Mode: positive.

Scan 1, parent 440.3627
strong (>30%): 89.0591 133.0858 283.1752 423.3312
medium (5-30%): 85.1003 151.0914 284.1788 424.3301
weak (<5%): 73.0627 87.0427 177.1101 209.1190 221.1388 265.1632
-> Tentatively CCCCCCCCCCOCCOCCOCCOCCOCCOCCO or a related isomer (C22H46O7, [M+NH4]+). Observed at 11.8 min.
Peak assignments: 85.1003 C6H13+; 89.0591 C4H9O2+; 133.0858 C6H13O3+; 283.1752 C12H27O7+ (C10H23N lost); 423.3312 C22H47O7+ (NH3 lost)
Candidates for C22H46O7 [M+NH4]+, with the chance of each: CCCCCCCCCCOCCOCCOCCOCCOCCOCCO, p=42%; CCCCCCCCC(C)OCCOCCOCCOCCOCCOCCO (in silico), p=5%; CCCCCC(CCC)COCCOCCOCCOCCOCCOCCO, p=5%; other, p=48%

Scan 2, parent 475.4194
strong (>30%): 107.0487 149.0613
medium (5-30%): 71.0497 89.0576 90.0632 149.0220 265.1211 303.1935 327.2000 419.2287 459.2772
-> Best ion formula, uncertain: C31H55O3+. A better scan would help confirm this. Some main peaks are unassigned, so the spectrum may be mixed. Observed at 12.0 min.

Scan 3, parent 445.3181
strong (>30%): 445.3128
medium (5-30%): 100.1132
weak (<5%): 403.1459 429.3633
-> Best ion formula, uncertain: C22H46NaO7+. Another ion of the same compound would help confirm this. Observed at 12.0 min.

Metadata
Mass spectrometer: 6560 Q-TOF LC/MS
Study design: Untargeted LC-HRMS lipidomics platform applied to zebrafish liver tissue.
Run type: pooled QC
Data set: Lipidomics of zebrafish liver tissues
Tags: lipidomics
